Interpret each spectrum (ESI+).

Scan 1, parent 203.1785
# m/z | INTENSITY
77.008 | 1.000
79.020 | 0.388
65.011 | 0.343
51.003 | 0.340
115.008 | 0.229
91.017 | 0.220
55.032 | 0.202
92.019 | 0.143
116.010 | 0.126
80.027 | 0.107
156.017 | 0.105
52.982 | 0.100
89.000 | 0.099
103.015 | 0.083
Ion formula C15H23+; adduct and structure open. A better scan would help confirm this. Some main peaks are unassigned, so the spectrum may be mixed. tR 68 s.

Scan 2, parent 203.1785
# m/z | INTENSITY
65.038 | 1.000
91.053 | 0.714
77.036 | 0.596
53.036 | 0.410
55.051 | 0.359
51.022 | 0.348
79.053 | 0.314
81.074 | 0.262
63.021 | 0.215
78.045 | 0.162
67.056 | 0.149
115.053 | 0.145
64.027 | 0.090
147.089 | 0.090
Ion formula C15H23+; adduct and structure open. A better scan would help confirm this. tR 69 s.
Assigned peaks: 91.053 C7H7+ | 79.053 C6H7+ | 65.038 C5H5+ | 51.022 C4H3+

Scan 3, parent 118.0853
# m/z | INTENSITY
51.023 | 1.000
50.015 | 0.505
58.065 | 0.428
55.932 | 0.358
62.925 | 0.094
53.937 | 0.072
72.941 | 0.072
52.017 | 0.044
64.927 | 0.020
Ion formula probably C5H12NO2+. tR 70 s.
Assigned peaks: 58.065 C3H8N+ (C2H4O2 lost) | 51.023 C4H3+ (CH9NO2 lost)

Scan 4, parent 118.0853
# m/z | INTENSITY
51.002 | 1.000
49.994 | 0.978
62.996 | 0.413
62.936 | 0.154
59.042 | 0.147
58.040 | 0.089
Ion formula probably C5H12NO2+. A better scan would help confirm this. Some main peaks are unassigned, so the spectrum may be mixed. tR 78 s.

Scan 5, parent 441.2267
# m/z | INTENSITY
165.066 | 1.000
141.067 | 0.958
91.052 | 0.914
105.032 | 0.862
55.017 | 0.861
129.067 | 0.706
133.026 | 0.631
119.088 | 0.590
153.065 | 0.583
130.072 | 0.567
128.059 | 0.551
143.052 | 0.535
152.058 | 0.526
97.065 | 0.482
Fragments with one fitting formula: 55.017 C3H3O+. Formula: undetermined. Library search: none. tR 80 s.

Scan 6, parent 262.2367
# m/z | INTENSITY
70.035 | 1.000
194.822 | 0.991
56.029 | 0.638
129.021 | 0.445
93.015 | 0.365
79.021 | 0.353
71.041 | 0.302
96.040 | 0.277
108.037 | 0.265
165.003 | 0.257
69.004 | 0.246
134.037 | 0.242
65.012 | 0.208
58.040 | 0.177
Ion formula probably C14H32NO3+. A better scan would help confirm this. Some main peaks are unassigned, so the spectrum may be mixed. tR 83 s.

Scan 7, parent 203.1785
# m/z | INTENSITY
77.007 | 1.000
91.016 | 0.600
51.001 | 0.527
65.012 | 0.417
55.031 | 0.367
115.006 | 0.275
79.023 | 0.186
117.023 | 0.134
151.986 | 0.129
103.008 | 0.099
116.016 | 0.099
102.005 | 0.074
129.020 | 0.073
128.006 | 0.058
Ion formula probably C15H23+. A better scan would help confirm this. Some main peaks are unassigned, so the spectrum may be mixed. tR 84 s.

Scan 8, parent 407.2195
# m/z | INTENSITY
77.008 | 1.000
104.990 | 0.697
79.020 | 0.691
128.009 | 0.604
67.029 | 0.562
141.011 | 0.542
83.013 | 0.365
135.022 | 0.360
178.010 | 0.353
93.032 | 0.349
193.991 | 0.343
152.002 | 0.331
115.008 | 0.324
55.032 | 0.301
Fragments with one fitting formula: 83.013 C4H3O2+, 67.029 C3H3N2+. Formula: undetermined. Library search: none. tR 89 s.

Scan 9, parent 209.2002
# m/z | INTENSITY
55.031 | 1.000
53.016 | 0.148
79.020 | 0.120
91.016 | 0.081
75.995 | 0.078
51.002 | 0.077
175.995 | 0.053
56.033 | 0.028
Ion formula probably C13H25N2+. A better scan would help confirm this. Some main peaks are unassigned, so the spectrum may be mixed. tR 90 s.

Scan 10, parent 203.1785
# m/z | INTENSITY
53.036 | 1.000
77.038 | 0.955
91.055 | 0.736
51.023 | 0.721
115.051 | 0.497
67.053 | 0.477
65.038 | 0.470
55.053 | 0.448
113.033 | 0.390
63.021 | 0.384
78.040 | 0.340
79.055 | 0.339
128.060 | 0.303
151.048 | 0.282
Ion formula probably C15H23+. tR 96 s.
Assigned peaks: 91.055 C7H7+ | 79.055 C6H7+ | 77.038 C6H5+ | 67.053 C5H7+ | 65.038 C5H5+ | 63.021 C5H3+ | 55.053 C4H7+ | 51.023 C4H3+

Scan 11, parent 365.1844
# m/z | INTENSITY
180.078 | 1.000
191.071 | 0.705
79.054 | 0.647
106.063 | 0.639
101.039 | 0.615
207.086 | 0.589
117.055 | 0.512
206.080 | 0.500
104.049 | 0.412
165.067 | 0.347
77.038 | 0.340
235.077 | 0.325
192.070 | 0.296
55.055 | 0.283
Likely formula C22H24N2O3 ([M+H]+, ion C22H25N2O3+). A better scan would help confirm this. tR 96 s.
Assigned peaks: 235.077 C16H11O2+ | 206.080 C11H12NO3+ | 191.071 C11H11O3+ | 165.067 C8H9N2O2+ | 117.055 C5H9O3+ | 106.063 C7H8N+ | 104.049 C7H6N+ | 101.039 C8H5+ | 79.054 C6H7+ | 77.038 C6H5+ | 55.055 C4H7+

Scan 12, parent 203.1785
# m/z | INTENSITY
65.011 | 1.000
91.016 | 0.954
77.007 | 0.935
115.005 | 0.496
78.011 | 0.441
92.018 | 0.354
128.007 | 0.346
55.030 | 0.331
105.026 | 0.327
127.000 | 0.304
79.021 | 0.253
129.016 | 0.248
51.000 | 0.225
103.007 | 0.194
Ion formula C15H23+; adduct and structure open. A better scan would help confirm this. Some main peaks are unassigned, so the spectrum may be mixed. tR 97 s.

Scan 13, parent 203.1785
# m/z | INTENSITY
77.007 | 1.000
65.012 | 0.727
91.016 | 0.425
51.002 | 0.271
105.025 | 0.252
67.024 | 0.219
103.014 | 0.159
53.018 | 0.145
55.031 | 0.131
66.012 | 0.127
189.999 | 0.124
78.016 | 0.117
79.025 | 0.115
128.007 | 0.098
Ion formula C15H23+; adduct and structure open. A better scan would help confirm this. Some main peaks are unassigned, so the spectrum may be mixed. tR 99 s.

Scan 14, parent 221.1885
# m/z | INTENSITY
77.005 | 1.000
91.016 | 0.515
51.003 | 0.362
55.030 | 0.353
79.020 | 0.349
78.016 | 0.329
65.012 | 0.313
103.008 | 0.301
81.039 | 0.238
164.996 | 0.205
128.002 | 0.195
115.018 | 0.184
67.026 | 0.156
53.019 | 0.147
Ion formula probably C15H25O+. Another ion of the same compound would help confirm this. Some main peaks are unassigned, so the spectrum may be mixed. tR 99 s.

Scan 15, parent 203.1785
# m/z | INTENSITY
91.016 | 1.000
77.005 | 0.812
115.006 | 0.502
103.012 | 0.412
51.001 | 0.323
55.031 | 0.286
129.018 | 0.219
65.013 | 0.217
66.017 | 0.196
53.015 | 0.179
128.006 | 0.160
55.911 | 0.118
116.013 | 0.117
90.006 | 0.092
Ion formula C15H23+; adduct and structure open. A better scan would help confirm this. Some main peaks are unassigned, so the spectrum may be mixed. tR 99 s.

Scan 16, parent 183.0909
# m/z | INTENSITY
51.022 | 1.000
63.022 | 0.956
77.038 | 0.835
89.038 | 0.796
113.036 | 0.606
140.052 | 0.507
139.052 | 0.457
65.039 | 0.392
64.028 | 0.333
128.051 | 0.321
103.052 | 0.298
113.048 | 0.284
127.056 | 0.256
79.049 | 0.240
Ion formula C12H11N2+; adduct and structure open. A better scan would help confirm this. Some main peaks are unassigned, so the spectrum may be mixed. tR 101 s.

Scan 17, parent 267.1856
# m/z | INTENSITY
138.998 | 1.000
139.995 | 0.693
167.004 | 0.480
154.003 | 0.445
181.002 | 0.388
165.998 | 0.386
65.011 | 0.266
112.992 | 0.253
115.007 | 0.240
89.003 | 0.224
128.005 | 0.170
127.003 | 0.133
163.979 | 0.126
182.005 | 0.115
Ion formula probably C18H23N2+. A better scan would help confirm this. Some main peaks are unassigned, so the spectrum may be mixed. tR 101 s.

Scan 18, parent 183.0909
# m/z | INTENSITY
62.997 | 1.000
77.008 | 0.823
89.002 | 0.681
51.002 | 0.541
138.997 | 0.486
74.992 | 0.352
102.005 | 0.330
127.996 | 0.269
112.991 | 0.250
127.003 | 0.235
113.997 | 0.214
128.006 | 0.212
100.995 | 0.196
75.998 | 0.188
Ion formula C12H11N2+; adduct and structure open. A better scan would help confirm this. Some main peaks are unassigned, so the spectrum may be mixed. tR 101 s.

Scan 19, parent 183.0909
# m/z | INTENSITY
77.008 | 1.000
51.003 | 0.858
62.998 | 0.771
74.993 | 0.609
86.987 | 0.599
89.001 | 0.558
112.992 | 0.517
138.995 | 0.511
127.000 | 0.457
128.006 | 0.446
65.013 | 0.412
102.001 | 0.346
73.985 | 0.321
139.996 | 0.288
Ion formula C12H11N2+; adduct and structure open. A better scan would help confirm this. Some main peaks are unassigned, so the spectrum may be mixed. tR 102 s.

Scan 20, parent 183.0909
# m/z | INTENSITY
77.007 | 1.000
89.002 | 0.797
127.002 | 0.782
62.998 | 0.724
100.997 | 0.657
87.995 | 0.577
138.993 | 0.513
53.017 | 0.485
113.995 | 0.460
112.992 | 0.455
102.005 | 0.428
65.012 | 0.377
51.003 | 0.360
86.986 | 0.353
Ion formula C12H11N2+; adduct and structure open. A better scan would help confirm this. Some main peaks are unassigned, so the spectrum may be mixed. tR 103 s.

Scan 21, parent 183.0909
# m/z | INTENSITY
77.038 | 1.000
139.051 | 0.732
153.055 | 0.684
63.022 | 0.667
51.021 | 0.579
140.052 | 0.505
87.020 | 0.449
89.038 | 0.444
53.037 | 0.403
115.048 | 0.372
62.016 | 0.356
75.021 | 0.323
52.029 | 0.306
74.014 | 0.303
Likely formula C12H10N2 ([M+H]+, ion C12H11N2+). A better scan would help confirm this. tR 103 s.
Assigned peaks: 89.038 C7H5+ (C5H6N2 lost) | 77.038 C6H5+ | 63.022 C5H3+ | 53.037 C4H5+

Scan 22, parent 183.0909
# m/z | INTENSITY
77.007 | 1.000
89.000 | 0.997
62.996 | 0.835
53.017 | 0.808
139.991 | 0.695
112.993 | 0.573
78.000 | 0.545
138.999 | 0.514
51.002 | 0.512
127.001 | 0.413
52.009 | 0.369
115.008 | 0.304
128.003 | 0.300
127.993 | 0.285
Ion formula C12H11N2+; adduct and structure open. A better scan would help confirm this. Some main peaks are unassigned, so the spectrum may be mixed. tR 103 s.

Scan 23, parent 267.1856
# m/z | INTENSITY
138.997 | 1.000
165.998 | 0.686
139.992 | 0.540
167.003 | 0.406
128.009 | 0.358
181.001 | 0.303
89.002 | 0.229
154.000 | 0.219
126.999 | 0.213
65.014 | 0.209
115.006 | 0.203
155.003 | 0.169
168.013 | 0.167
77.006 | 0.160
Ion formula probably C18H23N2+. A better scan would help confirm this. Some main peaks are unassigned, so the spectrum may be mixed. tR 104 s.

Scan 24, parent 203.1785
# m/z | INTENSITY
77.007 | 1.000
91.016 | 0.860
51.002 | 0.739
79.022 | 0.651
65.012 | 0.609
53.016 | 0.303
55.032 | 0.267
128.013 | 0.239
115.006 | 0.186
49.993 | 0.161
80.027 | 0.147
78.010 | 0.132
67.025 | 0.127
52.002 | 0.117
Ion formula C15H23+; adduct and structure open. A better scan would help confirm this. Some main peaks are unassigned, so the spectrum may be mixed. tR 105 s.

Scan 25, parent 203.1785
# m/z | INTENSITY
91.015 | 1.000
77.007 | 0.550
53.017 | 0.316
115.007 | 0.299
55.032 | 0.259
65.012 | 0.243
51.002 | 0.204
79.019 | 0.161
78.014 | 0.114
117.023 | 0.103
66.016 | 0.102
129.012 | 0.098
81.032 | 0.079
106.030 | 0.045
Ion formula C15H23+; adduct and structure open. A better scan would help confirm this. Some main peaks are unassigned, so the spectrum may be mixed. tR 105 s.

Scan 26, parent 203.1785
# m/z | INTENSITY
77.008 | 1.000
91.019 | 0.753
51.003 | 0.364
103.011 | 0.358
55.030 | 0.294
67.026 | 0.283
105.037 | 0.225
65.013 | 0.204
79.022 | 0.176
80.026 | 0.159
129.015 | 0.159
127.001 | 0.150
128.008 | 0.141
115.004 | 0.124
Ion formula C15H23+; adduct and structure open. A better scan would help confirm this. Some main peaks are unassigned, so the spectrum may be mixed. tR 106 s.

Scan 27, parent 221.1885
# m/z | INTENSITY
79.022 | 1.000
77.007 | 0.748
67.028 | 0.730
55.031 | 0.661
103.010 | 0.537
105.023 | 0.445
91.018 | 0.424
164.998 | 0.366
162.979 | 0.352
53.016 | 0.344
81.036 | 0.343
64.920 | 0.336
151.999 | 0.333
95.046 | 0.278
Ion formula probably C15H25O+. Another ion of the same compound would help confirm this. Some main peaks are unassigned, so the spectrum may be mixed. tR 106 s.

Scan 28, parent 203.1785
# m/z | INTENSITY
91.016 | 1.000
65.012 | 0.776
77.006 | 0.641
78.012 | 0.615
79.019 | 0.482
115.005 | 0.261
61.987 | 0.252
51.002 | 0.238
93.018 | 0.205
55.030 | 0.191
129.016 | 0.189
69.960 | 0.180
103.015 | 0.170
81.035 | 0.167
Ion formula C15H23+; adduct and structure open. A better scan would help confirm this. Some main peaks are unassigned, so the spectrum may be mixed. tR 107 s.

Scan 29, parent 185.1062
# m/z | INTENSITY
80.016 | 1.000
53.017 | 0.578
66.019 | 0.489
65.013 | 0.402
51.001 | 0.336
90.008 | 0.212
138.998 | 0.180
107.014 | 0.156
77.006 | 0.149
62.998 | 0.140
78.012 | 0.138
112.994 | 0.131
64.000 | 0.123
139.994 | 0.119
Ion formula probably C12H13N2+. A better scan would help confirm this. Some main peaks are unassigned, so the spectrum may be mixed. tR 108 s.

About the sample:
Organism: Antarctic bacteria
MS platform: Agilent QTOF
Medium: ISP4
Study: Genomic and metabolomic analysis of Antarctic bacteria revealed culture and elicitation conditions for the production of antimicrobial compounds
Keywords: Metabolome, Antarctic, Bacteria
Accession: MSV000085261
